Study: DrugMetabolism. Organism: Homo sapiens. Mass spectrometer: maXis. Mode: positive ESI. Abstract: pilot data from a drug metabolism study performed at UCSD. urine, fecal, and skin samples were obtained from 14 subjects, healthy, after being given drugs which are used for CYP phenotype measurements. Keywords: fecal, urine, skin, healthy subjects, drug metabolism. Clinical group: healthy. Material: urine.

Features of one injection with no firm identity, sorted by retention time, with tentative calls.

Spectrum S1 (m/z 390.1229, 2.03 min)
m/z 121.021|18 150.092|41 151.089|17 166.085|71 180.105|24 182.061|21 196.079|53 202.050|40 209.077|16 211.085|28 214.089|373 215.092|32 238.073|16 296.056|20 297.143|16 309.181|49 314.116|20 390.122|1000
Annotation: Best ion formula, uncertain: C16H24NO8S+. This scan alone may not settle the call. Confidence 0.82.
Chance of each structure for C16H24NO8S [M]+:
- 0.11 COc1cc(C=CC(=O)OCC[N+](C)(C)C)cc(OC)c1OS(=O)(=O)O (in silico)
- 0.89 none of these
Assigned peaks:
- m/z 150.092 C6H16NOS+
- m/z 166.085 C9H12NO2+
- m/z 180.105 C7H18NO2S+
- m/z 214.089 C10H16NO2S+ (loss of C6H8O6)
- m/z 238.073 C8H16NO5S+ (loss of C8H8O3)
- m/z 296.056 C13H14NO5S+ (loss of C3H10O3)
- m/z 390.122 C16H24NO8S+ precursor

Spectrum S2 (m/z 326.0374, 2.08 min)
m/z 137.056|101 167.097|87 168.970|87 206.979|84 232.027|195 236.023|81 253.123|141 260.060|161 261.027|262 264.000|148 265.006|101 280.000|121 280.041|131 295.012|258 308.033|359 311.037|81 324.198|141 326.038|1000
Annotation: Best ion formula, uncertain: C11H12N5O3S2+. This scan alone may not settle the call.

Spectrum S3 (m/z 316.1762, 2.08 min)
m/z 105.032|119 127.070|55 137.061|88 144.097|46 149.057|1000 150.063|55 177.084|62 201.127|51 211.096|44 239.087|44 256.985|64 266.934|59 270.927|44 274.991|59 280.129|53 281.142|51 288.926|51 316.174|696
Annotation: Best ion formula, uncertain: C15H26NO6+. This scan alone may not settle the call. Some main peaks are unassigned, so the spectrum may be mixed.

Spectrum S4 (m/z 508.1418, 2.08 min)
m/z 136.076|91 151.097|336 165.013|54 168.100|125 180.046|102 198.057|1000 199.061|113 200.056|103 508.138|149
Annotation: Best ion formula, uncertain: C22H26N3O9S+. Confidence 0.54.
Chance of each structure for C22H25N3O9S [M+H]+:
- 0.14 COc1c(C)cnc(CS(=O)c2nc3ccc(OC4OC(C(=O)O)C(O)C(O)C4O)cc3[nH]2)c1C (in silico)
- 0.86 none of these
Assigned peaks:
- m/z 136.076 C8H10NO+
- m/z 151.097 C6H15O4+
- m/z 165.013 C3H5N2O6+
- m/z 168.100 C9H14NO2+
- m/z 180.046 C9H10NOS+
- m/z 198.057 C9H12NO2S+
- m/z 508.138 C22H26N3O9S+ precursor

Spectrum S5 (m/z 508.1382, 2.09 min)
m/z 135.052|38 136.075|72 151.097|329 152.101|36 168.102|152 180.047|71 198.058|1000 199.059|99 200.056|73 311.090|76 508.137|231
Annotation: Best ion formula, uncertain: C22H26N3O9S+. Confidence 0.54.
Chance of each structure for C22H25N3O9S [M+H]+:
- 0.14 COc1c(C)cnc(CS(=O)c2nc3ccc(OC4OC(C(=O)O)C(O)C(O)C4O)cc3[nH]2)c1C (in silico)
- 0.86 none of these
Assigned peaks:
- m/z 136.075 C8H10NO+
- m/z 151.097 C6H15O4+
- m/z 168.102 C9H14NO2+
- m/z 180.047 C9H10NOS+
- m/z 200.056 C5H14NO5S+
- m/z 508.137 C22H26N3O9S+ precursor

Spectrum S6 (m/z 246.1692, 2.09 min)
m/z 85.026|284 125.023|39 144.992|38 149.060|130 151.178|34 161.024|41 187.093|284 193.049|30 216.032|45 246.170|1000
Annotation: Best ion formula, uncertain: C12H24NO4+.

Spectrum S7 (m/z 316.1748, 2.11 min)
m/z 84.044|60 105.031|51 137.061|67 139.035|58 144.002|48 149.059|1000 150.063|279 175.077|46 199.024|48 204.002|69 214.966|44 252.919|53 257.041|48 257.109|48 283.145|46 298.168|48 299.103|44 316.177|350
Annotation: [M+NH4]+ of C15H22O6, probably 2-[2-[2-(2-hydroxyethoxy)ethoxy]ethoxy]ethyl benzoate, O=C(OCCOCCOCCOCCO)c1ccccc1. Confidence 0.71.
Chance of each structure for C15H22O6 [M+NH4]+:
- 0.71 2-[2-[2-(2-hydroxyethoxy)ethoxy]ethoxy]ethyl benzoate, O=C(OCCOCCOCCOCCO)c1ccccc1
- 0.29 none of these
Assigned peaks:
- m/z 149.059 C9H9O2+ (piece *CCOC(=O)c1ccccc1)

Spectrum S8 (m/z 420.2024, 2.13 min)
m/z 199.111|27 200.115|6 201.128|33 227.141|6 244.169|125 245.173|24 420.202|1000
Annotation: Tentatively O=C(O)C1OC(Oc2ccc3c(c2)C24CCCCC2C(C3)NCC4)C(O)C(O)C1O or a related isomer (C22H29NO7, [M+H]+). Likely class: Morphinans. Confidence 0.68.
Chance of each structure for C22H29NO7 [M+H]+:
- 0.68 O=C(O)C1OC(Oc2ccc3c(c2)C24CCCCC2C(C3)NCC4)C(O)C(O)C1O
- 0.04 O=C(O)C1OC(Oc2ccc3c(c2)C24CCNC(CC2)CC4CC3)C(O)C(O)C1O
- 0.28 none of these
Assigned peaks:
- m/z 199.111 C14H15O+
- m/z 201.128 C14H17O+
- m/z 227.141 C16H19O+ (loss of C6H11NO6)
- m/z 244.169 C16H22NO+ (loss of C6H8O6)
- m/z 420.202 C22H30NO7+ precursor

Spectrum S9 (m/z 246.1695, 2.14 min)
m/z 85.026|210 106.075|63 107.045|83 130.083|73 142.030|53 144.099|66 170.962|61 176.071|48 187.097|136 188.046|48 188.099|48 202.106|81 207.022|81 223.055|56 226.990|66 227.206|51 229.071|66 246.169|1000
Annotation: The ion is C12H24NO4+. This scan alone may not settle the call.

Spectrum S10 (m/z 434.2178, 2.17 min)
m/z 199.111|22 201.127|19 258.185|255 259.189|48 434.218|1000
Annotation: Tentatively dextrorphan O-glucuronide, CN1CCC23CCCCC2C1Cc1ccc(OC2OC(C(=O)O)C(O)C(O)C2O)cc13 or a related isomer (C23H31NO7, [M+H]+). Likely class: Morphinans. Confidence 0.68.
Chance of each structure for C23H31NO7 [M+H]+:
- 0.68 dextrorphan O-glucuronide, CN1CCC23CCCCC2C1Cc1ccc(OC2OC(C(=O)O)C(O)C(O)C2O)cc13
- 0.03 C[N+]1(C2OC(C(=O)[O-])C(O)C(O)C2O)CCC23CCCCC2C1Cc1ccc(O)cc13 (in silico)
- 0.29 none of these
Assigned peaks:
- m/z 199.111 C14H15O+
- m/z 201.127 C14H17O+
- m/z 258.185 C17H24NO+ (loss of C6H8O6)
- m/z 434.218 C23H32NO7+ precursor

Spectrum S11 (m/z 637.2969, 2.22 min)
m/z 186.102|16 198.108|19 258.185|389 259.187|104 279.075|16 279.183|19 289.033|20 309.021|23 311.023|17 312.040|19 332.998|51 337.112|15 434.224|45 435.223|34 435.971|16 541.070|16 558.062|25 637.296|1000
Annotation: Likely formula C31H44N2O12 ([M+H]+, ion C31H45N2O12+). Likely class: Morphinans. This scan alone may not settle the call. Confidence 0.92.
Assigned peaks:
- m/z 258.185 C17H24NO+
- m/z 279.075 C16H11N2O3+
- m/z 279.183 C19H23N2+
- m/z 289.033 C14H9O7+
- m/z 311.023 C9H11O12+
- m/z 637.296 C31H45N2O12+ precursor

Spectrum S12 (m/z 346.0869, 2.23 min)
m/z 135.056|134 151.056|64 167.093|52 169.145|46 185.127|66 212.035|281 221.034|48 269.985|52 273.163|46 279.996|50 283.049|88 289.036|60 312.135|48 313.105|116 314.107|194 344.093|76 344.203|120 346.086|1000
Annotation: The ion is C16H16N3O4S+. This scan alone may not settle the call.

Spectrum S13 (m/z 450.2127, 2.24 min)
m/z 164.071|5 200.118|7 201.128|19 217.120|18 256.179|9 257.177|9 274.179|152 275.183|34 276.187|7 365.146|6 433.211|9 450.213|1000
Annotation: Likely formula C23H31NO8 ([M+H]+, ion C23H32NO8+). Confidence 0.82.
Chance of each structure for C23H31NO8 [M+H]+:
- 0.11 C[N+]1([O-])CCC23CCCCC2C1Cc1ccc(OC2OC(C(=O)O)C(O)C(O)C2O)cc13 (in silico)
- 0.11 CN1CCC23CCCCC2C1C(O)c1ccc(OC2OC(C(=O)O)C(O)C(O)C2O)cc13
- 0.78 none of these
Assigned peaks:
- m/z 217.120 C14H17O2+
- m/z 274.179 C17H24NO2+ (loss of C6H8O6)
- m/z 450.213 C23H32NO8+ precursor

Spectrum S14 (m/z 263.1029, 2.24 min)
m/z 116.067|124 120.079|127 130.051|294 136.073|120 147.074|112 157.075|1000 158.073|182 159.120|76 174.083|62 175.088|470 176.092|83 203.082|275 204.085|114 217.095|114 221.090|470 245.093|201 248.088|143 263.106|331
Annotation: Likely formula C13H14N2O4 ([M+H]+, ion C13H15N2O4+). This scan alone may not settle the call. Confidence 0.80.
Assigned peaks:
- m/z 120.079 C8H10N+ (loss of C5H5NO4)
- m/z 147.074 C5H11N2O3+ (loss of C8H4O)
- m/z 157.075 C10H9N2+ (loss of C3H6O4)
- m/z 203.082 C11H11N2O2+ (loss of C2H4O2)
- m/z 217.095 C12H13N2O2+ (loss of CH2O2)
- m/z 221.090 C11H13N2O3+ (loss of C2H2O)
- m/z 245.093 C13H13N2O3+ (loss of H2O)

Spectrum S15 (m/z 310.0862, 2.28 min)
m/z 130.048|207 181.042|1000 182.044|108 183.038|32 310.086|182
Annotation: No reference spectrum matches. Candidate ion formulas, none certain: C13H16N3O4S+ (score 0.74, explains 89%). If right, neutral C13H15N3O4S, [M+H]+. If C13H16N3O4S+: fragments: 181.042 C8H9N2OS+, 130.048 C5H8NO3+. Losses from the precursor: C5H7NO3 to 181.042.

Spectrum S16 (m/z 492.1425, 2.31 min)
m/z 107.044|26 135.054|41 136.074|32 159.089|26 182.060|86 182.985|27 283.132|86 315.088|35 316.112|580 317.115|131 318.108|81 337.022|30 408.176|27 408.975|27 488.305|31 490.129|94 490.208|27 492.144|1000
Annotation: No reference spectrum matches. Candidate ion formulas, none certain: C22H26N3O8S+ (score 0.08, explains 86%). Losses from the precursor: C6H8O6 to 316.112.

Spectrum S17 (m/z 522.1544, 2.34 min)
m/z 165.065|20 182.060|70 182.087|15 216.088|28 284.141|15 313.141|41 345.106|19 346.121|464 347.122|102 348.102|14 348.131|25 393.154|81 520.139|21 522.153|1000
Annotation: Likely formula C23H27N3O9S ([M+H]+, ion C23H28N3O9S+). Likely class: Organooxygen compounds. This scan alone may not settle the call. Confidence 0.72.
Assigned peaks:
- m/z 165.065 C8H9N2O2+
- m/z 182.060 C12H8NO+
- m/z 393.154 C20H25O8+ (loss of C3H3N3OS)
- m/z 522.153 C23H28N3O9S+ precursor

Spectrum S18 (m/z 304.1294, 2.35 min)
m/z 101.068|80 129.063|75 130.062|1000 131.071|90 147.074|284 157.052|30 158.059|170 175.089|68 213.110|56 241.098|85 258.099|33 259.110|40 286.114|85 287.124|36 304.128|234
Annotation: [M+H]+ of C15H17N3O4; best candidate, uncertain: indol-3-ylacetylglutamine, NC(=O)CCC(NC(=O)Cc1c[nH]c2ccccc12)C(=O)O. Likely class: Carboxylic acids and derivatives. Confidence 0.63.
Chance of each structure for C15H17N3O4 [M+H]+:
- 0.63 indol-3-ylacetylglutamine, NC(=O)CCC(NC(=O)Cc1c[nH]c2ccccc12)C(=O)O
- 0.05 NC(=O)CCC(NC(=O)Cc1cc2ccccc2[nH]1)C(=O)O
- 0.32 none of these
Assigned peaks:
- m/z 131.071 C6H11O3+ (loss of C9H7N3O)
- m/z 147.074 C5H11N2O3+ (loss of C10H7NO)
- m/z 158.059 C10H8NO+ (loss of C5H10N2O3)
- m/z 286.114 C15H16N3O3+ (loss of H2O)
- m/z 304.128 C15H18N3O4+ precursor

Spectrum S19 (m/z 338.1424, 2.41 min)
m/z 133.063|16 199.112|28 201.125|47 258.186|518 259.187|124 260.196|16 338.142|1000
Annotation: Likely formula C17H23NO4S ([M+H]+, ion C17H24NO4S+). This scan alone may not settle the call. Confidence 0.90.
Chance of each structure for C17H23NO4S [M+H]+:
- 0.13 CN1CCC23CCCCC2C1Cc1ccc(OS(=O)(=O)O)cc13 (in silico)
- 0.87 none of these
Assigned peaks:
- m/z 201.125 C14H17O+ (loss of C3H7NO3S)
- m/z 258.186 C17H24NO+ (loss of SO3)
- m/z 338.142 C17H24NO4S+ precursor

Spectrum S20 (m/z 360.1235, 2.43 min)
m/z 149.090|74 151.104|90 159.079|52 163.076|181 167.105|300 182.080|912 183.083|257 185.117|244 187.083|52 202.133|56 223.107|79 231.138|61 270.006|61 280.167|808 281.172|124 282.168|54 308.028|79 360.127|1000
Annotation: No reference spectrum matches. Candidate ion formulas, none certain: C19H22NO4S+ (score 0.08, explains 70%). Losses from the precursor: SO3 to 280.167. By mass alone: 149.090 C5H13N2O3+.

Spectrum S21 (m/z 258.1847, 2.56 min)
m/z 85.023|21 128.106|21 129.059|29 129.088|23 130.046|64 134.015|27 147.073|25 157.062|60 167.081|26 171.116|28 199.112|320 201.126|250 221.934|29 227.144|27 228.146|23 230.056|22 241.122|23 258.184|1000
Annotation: The ion is C17H24NO+. Likely class: Morphinans. This scan alone may not settle the call. Confidence 0.94.
Assigned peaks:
- m/z 128.106 C7H14NO+ (loss of C10H10)
- m/z 157.062 C11H9O+ (loss of C6H15N)
- m/z 171.116 C13H15+ (loss of C4H9NO)
- m/z 199.112 C14H15O+ (loss of C3H9N)
- m/z 201.126 C14H17O+ (loss of C3H7N)
- m/z 258.184 C17H24NO+ precursor

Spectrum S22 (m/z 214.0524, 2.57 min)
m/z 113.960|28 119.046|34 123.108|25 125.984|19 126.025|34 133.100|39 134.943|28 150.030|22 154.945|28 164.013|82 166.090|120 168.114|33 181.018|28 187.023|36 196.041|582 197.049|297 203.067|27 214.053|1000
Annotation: Best ion formula, uncertain: C9H12NO3S+. This scan alone may not settle the call. Confidence 0.73.
Assigned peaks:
- m/z 196.041 C9H10NO2S+ (loss of H2O)
- m/z 214.053 C9H12NO3S+ precursor

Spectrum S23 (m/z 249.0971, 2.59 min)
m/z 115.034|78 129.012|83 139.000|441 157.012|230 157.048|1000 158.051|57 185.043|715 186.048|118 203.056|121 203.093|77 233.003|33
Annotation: Likely formula C10H16O7 ([M+H]+, ion C10H17O7+). This scan alone may not settle the call. Confidence 0.92.
Chance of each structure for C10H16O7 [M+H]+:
- 0.21 CCOC(=O)CC(O)(CC(=O)OCC)C(=O)O
- 0.11 5-ethoxy-3-ethoxycarbonyl-3-hydroxy-5-oxopentanoic acid, CCOC(=O)CC(O)(CC(=O)O)C(=O)OCC
- 0.03 2-ethoxy-2-(2-ethoxy-2-oxoethyl)butanedioic acid, CCOC(=O)CC(CC(=O)O)(OCC)C(=O)O
- 0.65 none of these
Assigned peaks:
- m/z 157.048 C7H9O4+ (loss of C3H8O3)
- m/z 185.043 C8H9O5+ (loss of C2H8O2)

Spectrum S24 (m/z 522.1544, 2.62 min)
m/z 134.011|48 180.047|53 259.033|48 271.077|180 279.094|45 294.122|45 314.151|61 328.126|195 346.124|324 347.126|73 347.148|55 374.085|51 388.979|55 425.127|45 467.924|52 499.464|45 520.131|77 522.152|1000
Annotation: Best ion formula, uncertain: C23H28N3O9S+. This scan alone may not settle the call. Confidence 0.64.
Assigned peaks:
- m/z 180.047 C9H10NOS+
- m/z 259.033 C12H7N2O5+
- m/z 294.122 C17H16N3O2+
- m/z 328.126 C17H18N3O4+ (loss of C6H10O5S)
- m/z 347.148 C19H23O6+ (loss of C4H5N3O3S)
- m/z 522.152 C23H28N3O9S+ precursor

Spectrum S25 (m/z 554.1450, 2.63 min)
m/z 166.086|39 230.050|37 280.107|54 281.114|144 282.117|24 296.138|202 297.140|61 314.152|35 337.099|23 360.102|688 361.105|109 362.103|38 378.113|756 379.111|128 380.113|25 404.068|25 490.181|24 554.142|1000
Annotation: Likely formula C23H27N3O11S ([M+H]+, ion C23H28N3O11S+). Confidence 0.76.
Assigned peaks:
- m/z 166.086 C9H12NO2+
- m/z 230.050 C5H12NO9+
- m/z 554.142 C23H28N3O11S+ precursor
